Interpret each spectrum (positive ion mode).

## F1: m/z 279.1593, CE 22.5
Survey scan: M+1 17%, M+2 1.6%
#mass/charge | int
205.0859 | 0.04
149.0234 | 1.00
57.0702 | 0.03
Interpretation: C16H23O4+; most likely C16H22O4 as [M+H]+. No structure assigned. Class: Benzene and substituted derivatives. RT = 13.1 min.
Structure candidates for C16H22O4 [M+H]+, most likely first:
44% Dibutyl phthalate, CCCCOC(=O)c1ccccc1C(=O)OCCCC
7% Diisobutyl phthalate, CC(C)COC(=O)c1ccccc1C(=O)OCC(C)C
6% Butyl isobutyl phthalate, CCCCOC(=O)c1ccccc1C(=O)OCC(C)C
4% Octyl hydrogen phthalate, CCCCCCCCOC(=O)c1ccccc1C(=O)O
39% not listed

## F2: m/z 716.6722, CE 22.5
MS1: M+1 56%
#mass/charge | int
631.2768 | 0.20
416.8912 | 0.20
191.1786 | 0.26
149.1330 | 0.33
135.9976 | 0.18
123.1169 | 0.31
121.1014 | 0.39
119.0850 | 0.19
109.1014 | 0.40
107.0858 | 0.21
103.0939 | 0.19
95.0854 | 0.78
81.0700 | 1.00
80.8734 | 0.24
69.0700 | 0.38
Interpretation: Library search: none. Formula candidates: C50H86NO+, score 0.85. The first would be C50H82O as [M+NH4]+. Small ions: 121.1014 C9H13+, 109.1014 C8H13+, 95.0854 C7H11+, 81.0700 C6H9+, 69.0700 C5H9+. RT = 12.6 min

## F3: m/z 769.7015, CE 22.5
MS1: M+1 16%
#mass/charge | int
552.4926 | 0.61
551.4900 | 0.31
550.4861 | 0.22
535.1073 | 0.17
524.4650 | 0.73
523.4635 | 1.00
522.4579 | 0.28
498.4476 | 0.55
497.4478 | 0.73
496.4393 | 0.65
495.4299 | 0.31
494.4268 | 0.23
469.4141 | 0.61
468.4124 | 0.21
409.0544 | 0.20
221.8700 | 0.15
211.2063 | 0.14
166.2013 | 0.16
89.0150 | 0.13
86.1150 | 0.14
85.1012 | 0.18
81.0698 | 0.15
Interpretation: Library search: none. No formula scored well. Small ions: 85.1012 C6H13+, 81.0698 C6H9+. RT = 13.3 min

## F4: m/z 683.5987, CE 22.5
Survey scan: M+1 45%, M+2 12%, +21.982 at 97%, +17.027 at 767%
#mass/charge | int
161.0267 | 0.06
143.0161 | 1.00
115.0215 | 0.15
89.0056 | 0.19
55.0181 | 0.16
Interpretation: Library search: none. Formula candidates: C42H83O4S+, score 0.10. Small ions: 55.0181 C3H3O+. RT = 13.6 min

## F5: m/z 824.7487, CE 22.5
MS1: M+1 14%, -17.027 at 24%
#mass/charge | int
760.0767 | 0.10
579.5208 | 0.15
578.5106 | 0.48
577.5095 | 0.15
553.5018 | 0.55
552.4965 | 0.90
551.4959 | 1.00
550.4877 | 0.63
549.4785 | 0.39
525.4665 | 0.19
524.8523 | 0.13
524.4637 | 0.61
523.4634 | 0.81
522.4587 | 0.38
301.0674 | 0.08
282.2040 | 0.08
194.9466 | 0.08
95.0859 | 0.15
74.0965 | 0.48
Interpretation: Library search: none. No formula scored well. Small ions: 95.0859 C7H11+, 74.0965 C4H12N+. RT = 13.8 min

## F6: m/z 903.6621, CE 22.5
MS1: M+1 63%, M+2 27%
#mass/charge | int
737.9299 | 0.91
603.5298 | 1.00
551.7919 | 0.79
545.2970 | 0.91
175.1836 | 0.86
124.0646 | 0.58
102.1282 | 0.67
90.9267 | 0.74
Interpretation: The ion is C59H92KO4+. Another ion of the same compound would help confirm this. Much of the strong signal is not assigned to this ion. RT = 12.8 min

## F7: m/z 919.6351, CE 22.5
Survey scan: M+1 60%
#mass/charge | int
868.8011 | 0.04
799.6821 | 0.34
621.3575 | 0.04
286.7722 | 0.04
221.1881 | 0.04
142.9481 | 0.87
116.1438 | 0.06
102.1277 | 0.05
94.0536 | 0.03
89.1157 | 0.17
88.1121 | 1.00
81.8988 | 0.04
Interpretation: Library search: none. No formula scored well. Small ions: 116.1438 C7H18N+, 88.1121 C5H14N+. RT = 13.8 min

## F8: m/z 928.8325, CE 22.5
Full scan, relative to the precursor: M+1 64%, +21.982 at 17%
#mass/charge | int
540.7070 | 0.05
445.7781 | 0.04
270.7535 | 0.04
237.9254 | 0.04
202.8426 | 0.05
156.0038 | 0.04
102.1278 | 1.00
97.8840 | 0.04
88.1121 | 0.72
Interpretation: Ion formula probably C59H110NO6+. Class: Glycerolipids. RT = 13.7 min

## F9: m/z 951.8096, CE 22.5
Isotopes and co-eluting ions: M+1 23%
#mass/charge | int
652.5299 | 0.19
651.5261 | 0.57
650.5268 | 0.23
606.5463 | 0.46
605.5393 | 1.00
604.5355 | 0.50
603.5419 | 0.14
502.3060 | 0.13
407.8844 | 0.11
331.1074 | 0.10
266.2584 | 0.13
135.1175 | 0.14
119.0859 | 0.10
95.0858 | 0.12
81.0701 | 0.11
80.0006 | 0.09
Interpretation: Ion formula probably C60H107N2O6+. Another ion of the same compound would help confirm this. RT = 14.0 min

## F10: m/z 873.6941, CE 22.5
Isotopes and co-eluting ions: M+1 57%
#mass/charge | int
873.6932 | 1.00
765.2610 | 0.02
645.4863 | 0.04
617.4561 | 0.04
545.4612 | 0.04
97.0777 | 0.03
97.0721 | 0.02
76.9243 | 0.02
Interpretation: The ion is C55H94NaO6+. Another ion of the same compound would help confirm this. RT = 13.5 min

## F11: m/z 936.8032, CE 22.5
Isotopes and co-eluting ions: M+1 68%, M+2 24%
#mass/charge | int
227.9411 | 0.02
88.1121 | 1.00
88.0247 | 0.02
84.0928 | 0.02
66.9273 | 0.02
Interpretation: Ion formula probably C60H106NO6+. RT = 13.0 min

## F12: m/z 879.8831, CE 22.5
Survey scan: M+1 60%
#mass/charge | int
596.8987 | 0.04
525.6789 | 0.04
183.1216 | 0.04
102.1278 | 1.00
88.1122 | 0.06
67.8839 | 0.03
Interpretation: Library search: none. No formula scored well. Small ions: 102.1278 C6H16N+, 88.1122 C5H14N+. RT = 13.6 min

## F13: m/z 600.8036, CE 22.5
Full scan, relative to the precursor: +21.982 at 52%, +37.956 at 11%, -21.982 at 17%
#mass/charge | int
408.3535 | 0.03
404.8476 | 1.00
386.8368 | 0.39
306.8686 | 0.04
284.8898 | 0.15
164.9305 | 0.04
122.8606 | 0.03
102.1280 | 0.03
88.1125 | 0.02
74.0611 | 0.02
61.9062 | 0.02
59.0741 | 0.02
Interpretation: Reads as inorganic or metal-containing ion. RT = 11.8 min

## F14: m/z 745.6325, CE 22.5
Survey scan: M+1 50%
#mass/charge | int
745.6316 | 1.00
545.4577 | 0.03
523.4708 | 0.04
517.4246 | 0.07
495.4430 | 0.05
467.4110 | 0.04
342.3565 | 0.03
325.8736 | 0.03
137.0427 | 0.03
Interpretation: Ion formula probably C47H85O6+. A better scan would help confirm this. RT = 13.3 min

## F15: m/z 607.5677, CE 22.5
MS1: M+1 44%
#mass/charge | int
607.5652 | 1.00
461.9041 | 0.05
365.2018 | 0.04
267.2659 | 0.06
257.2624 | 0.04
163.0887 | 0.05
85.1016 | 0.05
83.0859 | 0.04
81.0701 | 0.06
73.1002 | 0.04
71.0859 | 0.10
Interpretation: Ion formula probably C39H75O4+. RT = 11.9 min

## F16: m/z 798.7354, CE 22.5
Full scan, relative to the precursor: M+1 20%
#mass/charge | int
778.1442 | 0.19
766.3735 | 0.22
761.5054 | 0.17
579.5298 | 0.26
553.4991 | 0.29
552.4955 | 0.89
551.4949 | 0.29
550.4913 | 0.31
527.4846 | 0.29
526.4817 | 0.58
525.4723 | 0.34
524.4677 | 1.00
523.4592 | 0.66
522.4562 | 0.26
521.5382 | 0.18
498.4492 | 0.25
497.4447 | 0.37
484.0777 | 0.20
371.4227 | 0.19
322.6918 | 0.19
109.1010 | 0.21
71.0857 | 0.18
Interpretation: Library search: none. No formula scored well. Small ions: 109.1010 C8H13+, 71.0857 C5H11+. RT = 13.8 min

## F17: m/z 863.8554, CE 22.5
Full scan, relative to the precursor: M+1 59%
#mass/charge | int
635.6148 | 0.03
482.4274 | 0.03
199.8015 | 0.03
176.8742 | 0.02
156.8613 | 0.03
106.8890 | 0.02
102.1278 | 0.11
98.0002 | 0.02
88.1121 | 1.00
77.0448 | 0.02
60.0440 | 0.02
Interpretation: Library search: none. No formula scored well. Small ions: 102.1278 C6H16N+, 88.1121 C5H14N+. RT = 13.0 min

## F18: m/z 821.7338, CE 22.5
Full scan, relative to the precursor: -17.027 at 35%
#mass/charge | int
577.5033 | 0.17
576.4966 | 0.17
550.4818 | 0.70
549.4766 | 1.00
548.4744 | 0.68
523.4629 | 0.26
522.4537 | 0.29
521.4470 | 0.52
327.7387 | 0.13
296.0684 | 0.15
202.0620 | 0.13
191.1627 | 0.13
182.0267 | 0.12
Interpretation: Ion formula probably C50H97N2O6+. Another ion of the same compound would help confirm this. RT = 13.4 min

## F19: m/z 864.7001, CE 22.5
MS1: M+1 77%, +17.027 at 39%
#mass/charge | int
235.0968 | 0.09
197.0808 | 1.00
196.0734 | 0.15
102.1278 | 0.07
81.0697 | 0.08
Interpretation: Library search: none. No formula scored well. Small ions: 102.1278 C6H16N+, 81.0697 C6H9+. RT = 12.8 min

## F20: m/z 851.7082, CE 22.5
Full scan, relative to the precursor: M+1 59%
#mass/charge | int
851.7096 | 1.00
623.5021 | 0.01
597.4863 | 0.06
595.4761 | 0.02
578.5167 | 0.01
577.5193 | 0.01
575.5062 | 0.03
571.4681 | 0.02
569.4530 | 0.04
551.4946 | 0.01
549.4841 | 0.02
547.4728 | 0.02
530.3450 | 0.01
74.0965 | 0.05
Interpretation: C53H96NaO6+; most likely C53H96O6 as [M+Na]+. No structure assigned. Class: Glycerolipids. RT = 13.9 min

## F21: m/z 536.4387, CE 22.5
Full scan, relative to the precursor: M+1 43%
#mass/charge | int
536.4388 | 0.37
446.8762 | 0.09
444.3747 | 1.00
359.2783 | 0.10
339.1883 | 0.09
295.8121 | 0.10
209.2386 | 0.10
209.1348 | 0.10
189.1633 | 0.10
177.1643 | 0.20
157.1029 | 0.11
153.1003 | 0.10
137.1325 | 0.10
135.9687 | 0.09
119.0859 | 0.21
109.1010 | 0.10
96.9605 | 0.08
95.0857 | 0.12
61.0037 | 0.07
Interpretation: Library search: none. No formula scored well. Small ions: 137.1325 C10H17+, 119.0859 C9H11+, 109.1010 C8H13+, 95.0857 C7H11+. RT = 12.2 min

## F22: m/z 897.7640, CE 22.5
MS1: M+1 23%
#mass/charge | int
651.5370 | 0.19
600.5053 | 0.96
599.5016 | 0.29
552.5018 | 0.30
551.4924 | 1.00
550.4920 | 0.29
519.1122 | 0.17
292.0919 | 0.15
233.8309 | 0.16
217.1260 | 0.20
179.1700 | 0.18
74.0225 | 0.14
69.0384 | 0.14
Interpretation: Ion formula probably C56H101N2O6+. Another ion of the same compound would help confirm this. RT = 13.6 min

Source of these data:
Species: Homo sapiens
Mass spectrometer: Thermo Q Exactive Orbitrap
Strain: HepG2
Treatment: desaturase inhibitor
Time: 24 h
Material: HepG2 cells
Method: Reversed phase; Acquity CSH C18 (100 x 2.1mm, 1.7um)
Project: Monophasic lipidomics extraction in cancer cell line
